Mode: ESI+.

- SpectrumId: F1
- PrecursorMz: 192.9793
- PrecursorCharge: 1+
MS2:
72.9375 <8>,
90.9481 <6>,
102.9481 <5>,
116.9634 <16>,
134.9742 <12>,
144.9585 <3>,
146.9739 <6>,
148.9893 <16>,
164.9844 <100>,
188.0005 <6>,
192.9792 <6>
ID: Likely inorganic or metal-containing ion. Estimated probability 0.80. RT = 1.0 min

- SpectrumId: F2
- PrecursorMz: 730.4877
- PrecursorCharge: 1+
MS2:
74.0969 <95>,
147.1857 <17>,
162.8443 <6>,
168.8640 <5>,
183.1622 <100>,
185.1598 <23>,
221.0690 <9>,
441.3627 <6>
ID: Ranked ion formulas (unconfirmed): C42H68NO9+ (58% of fragment height). Fragments with one fitting formula: 74.0969 C4H12N+. RT = 1.0 min

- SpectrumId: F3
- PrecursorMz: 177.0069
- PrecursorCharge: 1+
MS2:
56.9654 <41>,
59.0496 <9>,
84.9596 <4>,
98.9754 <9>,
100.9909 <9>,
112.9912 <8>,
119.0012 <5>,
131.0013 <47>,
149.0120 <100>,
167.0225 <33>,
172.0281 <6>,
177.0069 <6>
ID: Probably not a sample metabolite as such: calcium adduct ion, CaC4H9O5+. Estimated probability 0.97. RT = 1.0 min

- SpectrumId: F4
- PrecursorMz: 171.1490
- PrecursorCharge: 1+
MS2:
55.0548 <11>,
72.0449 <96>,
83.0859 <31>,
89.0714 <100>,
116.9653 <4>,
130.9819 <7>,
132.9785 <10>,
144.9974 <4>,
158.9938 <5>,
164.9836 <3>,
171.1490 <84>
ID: C9H19N2O+; most likely C9H18N2O as [M+H]+. No structure assigned. Estimated probability 0.89. RT = 1.1 min.
Annotated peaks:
55.0548 C4H7+ loss of C5H12N2O
72.0449 C3H6NO+ loss of C6H13N
83.0859 C6H11+ loss of C3H8N2O
89.0714 C3H9N2O+ loss of C6H10
171.1490 precursor
Ranked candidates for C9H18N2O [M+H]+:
3-Cyclohexyl-1,1-dimethylurea, CN(C)C(=O)NC1CCCCC1: 0.28
none of these: 0.72

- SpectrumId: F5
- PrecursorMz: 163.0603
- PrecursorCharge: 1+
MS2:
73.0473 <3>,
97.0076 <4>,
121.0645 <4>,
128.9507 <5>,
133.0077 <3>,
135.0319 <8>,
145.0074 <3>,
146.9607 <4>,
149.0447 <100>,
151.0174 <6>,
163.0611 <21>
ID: Likely siloxane background ion. Estimated probability 0.95. RT = 1.1 min

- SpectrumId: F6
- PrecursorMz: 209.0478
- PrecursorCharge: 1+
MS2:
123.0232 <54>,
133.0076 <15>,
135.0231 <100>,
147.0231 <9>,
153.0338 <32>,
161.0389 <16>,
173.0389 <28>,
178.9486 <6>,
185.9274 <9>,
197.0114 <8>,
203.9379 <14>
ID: Probably not a sample metabolite as such: calcium adduct ion, CaC9H13O3+. Estimated probability 0.57. RT = 1.1 min

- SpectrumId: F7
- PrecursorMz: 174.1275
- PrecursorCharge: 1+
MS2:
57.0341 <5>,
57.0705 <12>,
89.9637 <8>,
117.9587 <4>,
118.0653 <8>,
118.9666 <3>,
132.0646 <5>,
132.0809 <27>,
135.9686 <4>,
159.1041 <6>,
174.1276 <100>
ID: C12H16N+; most likely C12H15N as [M+H]+. No structure assigned. Estimated probability 0.82. RT = 1.1 min.
Annotated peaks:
57.0705 C4H9+ loss of C8H7N
118.0653 C8H8N+ loss of C4H8
132.0809 C9H10N+ loss of C3H6
159.1041 C11H13N+•
174.1276 precursor
Ranked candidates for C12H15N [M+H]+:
2,2,4-Trimethyl-1,2-dihydroquinoline, CC1=CC(C)(C)Nc2ccccc21: 0.36
3-tert-butyl-1H-indole, CC(C)(C)c1c[nH]c2ccccc12: 0.06
2-tert-butyl-3H-indole, CC(C)(C)C1=Nc2ccccc2C1: 0.04
none of these: 0.54

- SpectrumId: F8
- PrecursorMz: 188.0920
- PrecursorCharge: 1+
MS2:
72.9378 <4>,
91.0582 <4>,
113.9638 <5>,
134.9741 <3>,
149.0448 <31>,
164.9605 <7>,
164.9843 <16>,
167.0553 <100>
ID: Likely siloxane background ion. Estimated probability 0.95. RT = 1.1 min

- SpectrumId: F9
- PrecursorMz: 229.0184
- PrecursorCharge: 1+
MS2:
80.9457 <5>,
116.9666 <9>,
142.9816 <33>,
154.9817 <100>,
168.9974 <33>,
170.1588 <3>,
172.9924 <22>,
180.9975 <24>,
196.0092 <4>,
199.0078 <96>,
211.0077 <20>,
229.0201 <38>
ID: Precursor loses H2O to 211.0077, CH2O to 199.0078, C2H4O2 to 168.9974. RT = 1.1 min

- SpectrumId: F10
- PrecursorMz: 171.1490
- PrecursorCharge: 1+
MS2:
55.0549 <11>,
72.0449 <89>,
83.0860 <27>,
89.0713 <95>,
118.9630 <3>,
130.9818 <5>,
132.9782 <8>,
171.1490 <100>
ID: C9H19N2O+; most likely C9H18N2O as [M+H]+. No structure assigned. Estimated probability 0.89. RT = 1.1 min.
Annotated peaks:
55.0549 C4H7+ loss of C5H12N2O
72.0449 C3H6NO+ loss of C6H13N
83.0860 C6H11+ loss of C3H8N2O
89.0713 C3H9N2O+ loss of C6H10
171.1490 precursor
Ranked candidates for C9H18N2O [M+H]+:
3-Cyclohexyl-1,1-dimethylurea, CN(C)C(=O)NC1CCCCC1: 0.28
none of these: 0.72

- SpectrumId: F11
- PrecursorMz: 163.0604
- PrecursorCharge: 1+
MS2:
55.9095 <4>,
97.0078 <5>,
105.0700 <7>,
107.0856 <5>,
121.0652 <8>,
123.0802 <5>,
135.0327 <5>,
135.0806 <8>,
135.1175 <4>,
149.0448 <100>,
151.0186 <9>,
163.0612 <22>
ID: Likely siloxane background ion. Estimated probability 0.95. RT = 1.1 min

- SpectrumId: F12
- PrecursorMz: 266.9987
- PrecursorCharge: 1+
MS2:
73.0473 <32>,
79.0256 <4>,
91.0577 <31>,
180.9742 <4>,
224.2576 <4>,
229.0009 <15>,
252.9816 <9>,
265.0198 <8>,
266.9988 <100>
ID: Likely metal adduct ion. Estimated probability 0.59. RT = 1.2 min

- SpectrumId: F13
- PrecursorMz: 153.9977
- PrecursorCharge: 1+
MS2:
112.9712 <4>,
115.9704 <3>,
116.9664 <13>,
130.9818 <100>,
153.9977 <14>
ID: Likely inorganic or metal-containing ion. Estimated probability 0.80. RT = 1.2 min

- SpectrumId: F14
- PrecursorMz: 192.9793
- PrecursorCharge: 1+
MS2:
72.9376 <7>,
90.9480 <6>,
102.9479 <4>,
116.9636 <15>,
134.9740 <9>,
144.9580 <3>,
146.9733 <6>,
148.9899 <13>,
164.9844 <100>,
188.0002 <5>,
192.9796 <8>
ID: Likely inorganic or metal-containing ion. Estimated probability 0.80. RT = 1.2 min

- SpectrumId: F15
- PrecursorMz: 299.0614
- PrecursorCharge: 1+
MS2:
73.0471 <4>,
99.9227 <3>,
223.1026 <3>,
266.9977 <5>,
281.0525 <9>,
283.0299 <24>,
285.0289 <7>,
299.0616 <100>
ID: Likely metal adduct ion. Estimated probability 0.52. RT = 1.2 min

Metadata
Acquired on: Q Exactive HF
Study design: Untargeted metabolomics of methanol extracts from Synechococcus elongatus and Escherichia coli, comparing wild type with a cutA deletion mutant. Extractions used 20% and 80% methanol, with medium controls, blanks and a pooled QC.
Run type: blank
Study: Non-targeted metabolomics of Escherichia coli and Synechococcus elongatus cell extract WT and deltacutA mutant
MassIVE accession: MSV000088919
